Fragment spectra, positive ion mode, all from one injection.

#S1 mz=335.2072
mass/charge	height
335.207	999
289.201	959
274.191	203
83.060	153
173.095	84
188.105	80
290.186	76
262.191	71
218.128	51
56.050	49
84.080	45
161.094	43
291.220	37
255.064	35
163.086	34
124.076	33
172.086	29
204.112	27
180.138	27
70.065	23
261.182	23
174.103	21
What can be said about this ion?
Mass differences fit CH2O2 to 289.201. Ranked ion formulas (unconfirmed): C17H27N4O3+, score 0.83. Top candidate: [M+H]+ of C17H26N4O3. Under C17H27N4O3+: fragment formulas: 290.186 C16H24N3O2+, 289.201 C16H25N4O+, 274.191 C16H24N3O+, 262.191 C15H24N3O+, 218.128 C12H16N3O+, 83.060 C4H7N2+. RT 220 s.

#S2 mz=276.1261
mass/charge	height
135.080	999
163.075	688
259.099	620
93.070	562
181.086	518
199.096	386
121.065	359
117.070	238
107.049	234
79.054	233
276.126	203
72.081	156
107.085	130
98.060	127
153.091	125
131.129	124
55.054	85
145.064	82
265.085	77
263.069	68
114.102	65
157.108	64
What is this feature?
Mass differences fit NH3 to 259.099. Main product ions: 259.099 C12H19O4S+, 163.075 C10H11O2+, 135.080 C9H11O+. Ion C12H22NO4S+, likely [M+NH4]+ of C12H18O4S; structure open. Estimated probability 0.84. RT 221 s.

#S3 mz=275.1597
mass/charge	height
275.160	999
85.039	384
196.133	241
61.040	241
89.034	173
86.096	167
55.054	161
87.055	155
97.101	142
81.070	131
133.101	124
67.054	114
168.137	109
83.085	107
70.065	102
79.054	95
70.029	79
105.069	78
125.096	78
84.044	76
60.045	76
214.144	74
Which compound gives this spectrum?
Ion C12H23N2O5+, likely [M+H]+ of C12H22N2O5; structure open. Class: Carboxylic acids and derivatives. This scan alone may not settle the call. Estimated probability 0.91. RT 222 s.

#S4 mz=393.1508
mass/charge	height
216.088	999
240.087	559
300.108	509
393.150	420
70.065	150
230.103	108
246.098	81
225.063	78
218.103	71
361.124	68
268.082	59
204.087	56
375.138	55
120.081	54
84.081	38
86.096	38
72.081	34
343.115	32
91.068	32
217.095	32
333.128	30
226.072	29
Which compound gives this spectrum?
Peaks explained: 300.108 C14H14N5O3+, 240.087 C12H10N5O+, 216.088 C10H10N5O+, 70.065 C4H8N+. [M+H]+ of C16H20N6O6; best candidate, uncertain: COC(=O)NC(C(=O)OC)C(O)Cc1c(C)nc2n(C)c3nc[nH]c3c(=O)n12. Class: Carboxylic acids and derivatives. Estimated probability 0.67. RT 222 s.
Possible structures for C16H20N6O6 [M+H]+ (probability): 0.67 COC(=O)NC(C(=O)OC)C(O)Cc1c(C)nc2n(C)c3nc[nH]c3c(=O)n12 | 0.33 not listed

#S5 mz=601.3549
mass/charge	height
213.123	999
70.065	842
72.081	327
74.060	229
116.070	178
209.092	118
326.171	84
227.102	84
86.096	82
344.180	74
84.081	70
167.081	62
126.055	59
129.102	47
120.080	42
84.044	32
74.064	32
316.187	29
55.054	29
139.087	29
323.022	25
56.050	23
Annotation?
Tentative composition C27H49N6O9+. Estimated probability 0.88. RT 225 s.

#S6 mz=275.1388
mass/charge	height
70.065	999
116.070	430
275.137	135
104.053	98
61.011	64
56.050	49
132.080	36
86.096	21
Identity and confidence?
Tentative composition C15H19N2O3+. Estimated probability 0.73. RT 226 s.
Possible structures for C15H18N2O3 [M+H]+ (probability): 0.09 O=C(O)C1Cc2ccccc2CN1C(=O)C1CCCN1 | 0.04 O=C(NC1(C(=O)O)Cc2ccccc2C1)C1CCCN1 (in silico) | 0.87 not listed

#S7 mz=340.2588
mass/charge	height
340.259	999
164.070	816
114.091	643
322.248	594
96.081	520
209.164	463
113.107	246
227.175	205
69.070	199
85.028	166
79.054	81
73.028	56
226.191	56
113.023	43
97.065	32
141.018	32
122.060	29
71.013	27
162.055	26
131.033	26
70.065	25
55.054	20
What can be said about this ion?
Mass differences fit H2O to 322.248. [M+H]+ of C18H33N3O3; best candidate, uncertain: O=C1CCCCCNC(=O)CCCCCNC(=O)CCCCCN1. Estimated probability 0.56. RT 230 s.
Possible structures (probability): 0.56 O=C1CCCCCNC(=O)CCCCCNC(=O)CCCCCN1 as [M+H]+ | 0.17 6-[6-(6-aminohexanoylamino)hexanoylamino]hexanoic acid, NCCCCCC(=O)NCCCCCC(=O)NCCCCCC(=O)O as [M+H-H2O]+ | 0.27 not listed

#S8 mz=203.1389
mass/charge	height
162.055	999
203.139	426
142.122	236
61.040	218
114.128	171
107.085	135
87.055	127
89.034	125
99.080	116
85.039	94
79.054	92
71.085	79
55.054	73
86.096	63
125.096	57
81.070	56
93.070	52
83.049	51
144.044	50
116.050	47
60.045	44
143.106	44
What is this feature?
Ion formula C9H19N2O3+; adduct and structure open. This scan alone may not settle the call. Estimated probability 0.90. RT 231 s.

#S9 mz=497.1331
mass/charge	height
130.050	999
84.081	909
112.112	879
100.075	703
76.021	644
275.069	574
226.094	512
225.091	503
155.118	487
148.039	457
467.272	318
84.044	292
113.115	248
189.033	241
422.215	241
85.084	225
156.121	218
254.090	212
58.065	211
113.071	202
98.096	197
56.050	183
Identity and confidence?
Fragment formulas: 130.050 C5H8NO3+, 112.112 C7H14N+, 84.081 C5H10N+. Tentative composition C20H25N4O9S+. Estimated probability 0.57. RT 232 s.

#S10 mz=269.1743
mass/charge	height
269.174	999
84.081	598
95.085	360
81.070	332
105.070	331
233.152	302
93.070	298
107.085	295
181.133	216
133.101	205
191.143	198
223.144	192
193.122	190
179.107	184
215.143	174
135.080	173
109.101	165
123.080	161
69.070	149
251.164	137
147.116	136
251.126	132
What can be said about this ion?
Mass differences fit H2O to 251.164, 2 H2O to 233.152, 3 H2O to 215.143. Fragments with one fitting formula: 105.070 C8H9+, 95.085 C7H11+, 93.070 C7H9+, 84.081 C5H10N+, 81.070 C6H9+. Possible markers: 84.081 (lysine or pipecolate immonium). RT 232 s.

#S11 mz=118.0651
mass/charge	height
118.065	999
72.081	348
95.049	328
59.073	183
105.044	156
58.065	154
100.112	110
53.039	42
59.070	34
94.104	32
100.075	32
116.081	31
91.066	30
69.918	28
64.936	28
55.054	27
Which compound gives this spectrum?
Ion formula C8H8N+; adduct and structure open. RT 232 s.

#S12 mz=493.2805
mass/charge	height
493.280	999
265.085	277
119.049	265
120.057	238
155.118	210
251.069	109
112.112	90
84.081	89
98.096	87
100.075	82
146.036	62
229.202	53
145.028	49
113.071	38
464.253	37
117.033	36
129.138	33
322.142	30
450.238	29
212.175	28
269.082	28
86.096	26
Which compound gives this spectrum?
Main product ions: 265.085 C17H13O3+, 155.118 C8H15N2O+, 119.049 C8H7O+. Ion C28H37N4O4+, likely [M+H]+ of C28H36N4O4; structure open. Estimated probability 0.77. RT 234 s.
Possible structures for C28H36N4O4 [M+H]+ (probability): 0.24 O=C1C2c3cc(ccc3OC2c2ccc(O)cc2)C2CC(O)=NCCCN1CCCCNCCCN2 | 0.20 O=C1CC2NCCCNCCCCN(CCCN1)C(=O)C=Cc1ccc(O)c(c1)Oc1ccc2cc1 | 0.06 O=C1CC2NCCCNCCCCN(CCCN1)C(=O)C1c3c(cccc32)OC1c1ccc(O)cc1 | 0.03 O=C1CC2NCCCCNCCCN(CCCN1)C(=O)C1c3cc2ccc3OC1c1ccc(O)cc1 | 0.47 not listed

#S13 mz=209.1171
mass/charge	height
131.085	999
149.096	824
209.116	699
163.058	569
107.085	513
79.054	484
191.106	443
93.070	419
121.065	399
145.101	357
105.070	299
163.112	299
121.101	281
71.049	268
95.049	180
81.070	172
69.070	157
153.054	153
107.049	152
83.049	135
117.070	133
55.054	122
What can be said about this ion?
Mass differences fit H2O to 191.106, CH2O2 to 163.112, C2H4O2 to 149.096, CH2O2 + H2O to 145.101. Fragments with one fitting formula: 149.096 C10H13O+, 131.085 C10H11+, 107.085 C8H11+, 93.070 C7H9+, 79.054 C6H7+. RT 235 s.

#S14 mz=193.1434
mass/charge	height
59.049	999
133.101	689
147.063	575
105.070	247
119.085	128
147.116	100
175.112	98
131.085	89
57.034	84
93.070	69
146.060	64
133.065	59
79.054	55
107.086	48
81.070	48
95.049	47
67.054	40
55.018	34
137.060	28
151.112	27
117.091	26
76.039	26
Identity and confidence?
Tentative composition C9H21O4+. RT 236 s.

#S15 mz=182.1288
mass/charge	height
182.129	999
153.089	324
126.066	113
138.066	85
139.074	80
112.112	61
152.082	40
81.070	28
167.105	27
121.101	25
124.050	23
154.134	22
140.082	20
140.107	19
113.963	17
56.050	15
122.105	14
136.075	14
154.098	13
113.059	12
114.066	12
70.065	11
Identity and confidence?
Mass differences fit C4H8 to 126.066. Ion C9H16N3O+, likely [M+H]+ of C9H15N3O; structure open. This scan alone may not settle the call. Estimated probability 0.79. RT 238 s.

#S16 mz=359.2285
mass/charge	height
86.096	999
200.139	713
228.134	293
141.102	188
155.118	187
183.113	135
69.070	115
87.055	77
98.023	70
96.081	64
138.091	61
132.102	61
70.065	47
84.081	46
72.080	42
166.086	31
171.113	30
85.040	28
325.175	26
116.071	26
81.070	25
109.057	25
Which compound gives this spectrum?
[M+H]+ of C16H30N4O5; a weak lead is Asn-Leu-Ile, CCC(C)C(NC(=O)C(CC(C)C)NC(=O)C(N)CC(N)=O)C(=O)O or something close to it. Class: Polypeptides. Estimated probability 0.52. RT 239 s.
Possible structures for C16H30N4O5 [M+H]+ (probability): 0.10 Asn-Ile-Ile, CCC(C)C(NC(=O)C(NC(=O)C(N)CC(N)=O)C(C)CC)C(=O)O | 0.04 Asn-Ile-Leu, CCC(C)C(NC(=O)C(N)CC(N)=O)C(=O)NC(CC(C)C)C(=O)O | 0.04 Asn-Leu-Ile, CCC(C)C(NC(=O)C(CC(C)C)NC(=O)C(N)CC(N)=O)C(=O)O | 0.82 not listed

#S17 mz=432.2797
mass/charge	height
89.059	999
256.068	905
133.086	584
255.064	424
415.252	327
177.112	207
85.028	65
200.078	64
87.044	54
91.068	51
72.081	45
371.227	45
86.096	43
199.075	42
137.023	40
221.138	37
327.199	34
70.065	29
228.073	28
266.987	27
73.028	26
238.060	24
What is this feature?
Peaks explained: 415.252 C18H39O10+, 133.086 C6H13O3+, 89.059 C4H9O2+. [M+NH4]+ of C18H38O10, probably Nonaethylene glycol, OCCOCCOCCOCCOCCOCCOCCOCCOCCO. Class: Organooxygen compounds. Estimated probability 0.77. RT 240 s.
Possible structures for C18H38O10 [M+NH4]+ (probability): 0.77 Nonaethylene glycol, OCCOCCOCCOCCOCCOCCOCCOCCOCCO | 0.23 not listed

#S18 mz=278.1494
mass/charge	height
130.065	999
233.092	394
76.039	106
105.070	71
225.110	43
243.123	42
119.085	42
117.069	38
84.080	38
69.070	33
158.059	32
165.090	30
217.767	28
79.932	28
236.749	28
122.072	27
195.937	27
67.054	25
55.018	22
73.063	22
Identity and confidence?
Mass differences fit C2H7N to 233.092. Ion C14H20N3O3+, likely [M+NH4]+ of C14H16N2O3; structure open. Estimated probability 0.75. RT 242 s.

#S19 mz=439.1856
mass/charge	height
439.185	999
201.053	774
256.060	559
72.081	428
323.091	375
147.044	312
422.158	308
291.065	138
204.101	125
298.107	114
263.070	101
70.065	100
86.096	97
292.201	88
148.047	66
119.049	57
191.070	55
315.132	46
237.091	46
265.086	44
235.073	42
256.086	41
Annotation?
Mass differences fit NH3 to 422.158. Ion C24H27N2O6+, likely [M+H]+ of C24H26N2O6; structure open. This scan alone may not settle the call. Estimated probability 0.79. RT 242 s.

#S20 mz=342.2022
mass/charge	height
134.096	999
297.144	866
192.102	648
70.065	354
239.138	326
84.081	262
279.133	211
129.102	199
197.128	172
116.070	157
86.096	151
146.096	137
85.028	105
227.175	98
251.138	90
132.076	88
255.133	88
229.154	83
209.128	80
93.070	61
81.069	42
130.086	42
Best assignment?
Mass differences fit C2H7N to 297.144. Ion C16H28N3O5+, likely [M+H]+ of C16H27N3O5; structure open. This scan alone may not settle the call. Estimated probability 0.83. RT 244 s.

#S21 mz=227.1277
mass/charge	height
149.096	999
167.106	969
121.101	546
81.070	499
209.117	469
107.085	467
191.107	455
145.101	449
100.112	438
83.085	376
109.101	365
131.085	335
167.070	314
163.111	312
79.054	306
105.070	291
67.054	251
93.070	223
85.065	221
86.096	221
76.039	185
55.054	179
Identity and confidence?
Mass differences fit H2O to 209.117, 2 H2O to 191.107, C2H4O2 to 167.106, C6H10O4 to 81.070. Fragments with one fitting formula: 149.096 C10H13O+, 121.101 C9H13+, 107.085 C8H11+, 83.085 C6H11+, 81.070 C6H9+. RT 249 s.

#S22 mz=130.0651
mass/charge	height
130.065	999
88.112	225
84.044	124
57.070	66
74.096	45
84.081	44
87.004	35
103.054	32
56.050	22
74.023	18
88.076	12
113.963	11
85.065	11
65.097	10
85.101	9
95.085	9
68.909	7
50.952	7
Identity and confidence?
Mass differences fit HCN to 103.054. Tentative composition C9H8N+. May be an in-source fragment. RT 249 s.

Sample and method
Species: Mus musculus
Instrument: Q Exactive
Preparation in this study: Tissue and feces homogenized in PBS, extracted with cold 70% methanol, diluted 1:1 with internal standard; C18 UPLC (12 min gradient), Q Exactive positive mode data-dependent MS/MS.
Material: feces
Extract: 70% methanol
Genotype: Baat knockout
Project: BAAT knockout mouse metabolome
MassIVE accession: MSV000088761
